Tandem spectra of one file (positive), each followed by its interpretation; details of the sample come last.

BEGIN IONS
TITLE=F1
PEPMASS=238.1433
95.0865 2
108.0821 3
109.0648 7 C7H9O+
109.1008 2
119.0860 8 C9H11+
136.1121 31 C9H14N+
137.0950 6
137.1171 3
148.0759 20 C9H10NO+ loss of C4H10O2
149.0825 3
150.1271 8 C10H16N+ loss of C3H4O3
178.1226 100 C11H16NO+ loss of C2H4O2
179.1247 13
238.1426 5 C13H20NO3+ precursor
END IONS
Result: Ion C13H20NO3+, likely [M+H]+ of C13H19NO3; structure open. Estimated probability 0.88. It comes off at 323 s.

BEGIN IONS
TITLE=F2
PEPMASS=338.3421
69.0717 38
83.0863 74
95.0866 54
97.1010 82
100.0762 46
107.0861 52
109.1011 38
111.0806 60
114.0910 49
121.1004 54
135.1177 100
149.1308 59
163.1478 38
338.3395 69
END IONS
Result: Low-mass fragments fit 121.1004 C9H13+, 111.0806 C7H11O+, 109.1011 C8H13+, 107.0861 C8H11+, 100.0762 C5H10NO+, 97.1010 C7H13+. It comes off at 583 s.

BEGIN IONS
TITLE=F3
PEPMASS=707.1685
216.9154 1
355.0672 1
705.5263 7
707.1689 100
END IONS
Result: Reads as siloxane background ion. A better scan would help confirm this. Estimated probability 0.93. It comes off at 600 s.

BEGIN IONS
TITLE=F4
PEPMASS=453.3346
187.0364 100 C9H8NaO3+
188.0399 11
205.0466 6
453.3339 18 C28H46NaO3+ precursor
END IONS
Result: Best ion formula, uncertain: C28H46NaO3+. Estimated probability 0.58. It comes off at 637 s.
Ranked candidates for C28H46O3 [M+Na]+: Cc1c(O)cc2c(c1C=O)OC(C)(CCCC(C)CCCC(C)CCCC(C)C)CC2 0.11 | Cc1cc(O)c(C=O)c2c1OC(C)(CCCC(C)CCCC(C)CCCC(C)C)CC2 0.10 | CC(=O)c1c(O)ccc2c1OC(C)(CCCC(C)CCCC(C)CCCC(C)C)CC2 0.06 | CC(=O)c1cc2c(cc1O)OC(C)(CCCC(C)CCCC(C)CCCC(C)C)CC2 0.04 | not listed 0.69

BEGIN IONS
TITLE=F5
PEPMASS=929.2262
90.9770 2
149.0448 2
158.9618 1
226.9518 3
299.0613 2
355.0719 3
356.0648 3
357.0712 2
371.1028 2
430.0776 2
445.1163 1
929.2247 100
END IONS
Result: Reads as siloxane background ion. A better scan would help confirm this. Estimated probability 0.93. It comes off at 681 s.

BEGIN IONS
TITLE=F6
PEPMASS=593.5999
309.3282 21
310.3112 100 C20H40NO+
311.3147 22
312.3285 5
327.3369 27 C20H43N2O+
328.3382 7
593.5928 6 C38H77N2O2+ precursor
END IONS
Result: [M+H]+ of C38H76N2O2; probably CCCCCCCCCCCCCCCCCC(=O)NCCNC(=O)CCCCCCCCCCCCCCCCC or a near isomer. Estimated probability 0.75. It comes off at 710 s.
Ranked candidates for C38H76N2O2 [M+H]+: CCCCCCCCCCCCCCCCCC(=O)NCCNC(=O)CCCCCCCCCCCCCCCCC 0.75 | not listed 0.25

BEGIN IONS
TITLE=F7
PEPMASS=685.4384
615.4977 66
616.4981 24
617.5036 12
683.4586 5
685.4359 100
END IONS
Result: Best ion formula, uncertain: C42H63NaO4P+. Another ion of the same compound would help confirm this. Much of the strong signal is not assigned to this ion. It comes off at 711 s.

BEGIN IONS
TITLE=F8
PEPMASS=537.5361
281.2946 12 C18H37N2+
282.2798 100 C18H36NO+
283.2826 21
299.3057 21 C18H39N2O+
300.3092 4
537.5371 3 C34H69N2O2+ precursor
END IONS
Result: Tentatively N-[2-(hexadecanoylamino)ethyl]hexadecanamide, CCCCCCCCCCCCCCCC(=O)NCCNC(=O)CCCCCCCCCCCCCCC or a related isomer (C34H68N2O2, [M+H]+). Class: Fatty Acyls. Estimated probability 0.68. It comes off at 718 s.
Ranked candidates for C34H68N2O2 [M+H]+: N-[2-(hexadecanoylamino)ethyl]hexadecanamide, CCCCCCCCCCCCCCCC(=O)NCCNC(=O)CCCCCCCCCCCCCCC 0.68 | not listed 0.32

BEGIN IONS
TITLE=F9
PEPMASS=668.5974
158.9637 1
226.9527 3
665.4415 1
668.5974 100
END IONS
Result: Composition C42H79NNaO3+; not identified further. Another ion of the same compound would help confirm this. It comes off at 784 s.

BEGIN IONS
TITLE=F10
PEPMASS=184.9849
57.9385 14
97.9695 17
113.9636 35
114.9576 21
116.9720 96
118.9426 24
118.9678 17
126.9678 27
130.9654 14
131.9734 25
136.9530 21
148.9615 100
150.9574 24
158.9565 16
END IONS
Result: Reads as inorganic or metal-containing ion. Estimated probability 0.80. It comes off at 795 s.

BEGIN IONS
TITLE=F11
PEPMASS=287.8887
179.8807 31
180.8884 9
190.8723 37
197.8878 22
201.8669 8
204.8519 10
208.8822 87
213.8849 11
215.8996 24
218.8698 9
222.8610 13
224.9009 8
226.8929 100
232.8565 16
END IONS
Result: Reads as inorganic or metal-containing ion. Estimated probability 0.80. It comes off at 798 s.

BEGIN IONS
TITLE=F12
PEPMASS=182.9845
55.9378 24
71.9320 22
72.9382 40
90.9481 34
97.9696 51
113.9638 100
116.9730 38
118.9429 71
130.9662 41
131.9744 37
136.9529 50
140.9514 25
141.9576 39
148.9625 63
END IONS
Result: Reads as inorganic or metal-containing ion. Estimated probability 0.80. It comes off at 799 s.

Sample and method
Source given for the study: food metagenome
Acquired on: maXis
Study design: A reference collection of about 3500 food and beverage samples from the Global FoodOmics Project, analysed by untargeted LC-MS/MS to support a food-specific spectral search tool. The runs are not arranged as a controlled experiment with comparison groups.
Material: food and beverage
Method: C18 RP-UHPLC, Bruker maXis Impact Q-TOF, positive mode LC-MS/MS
Extract: ethanol
Study: Global Foodomics dataset 3500
Tags: food
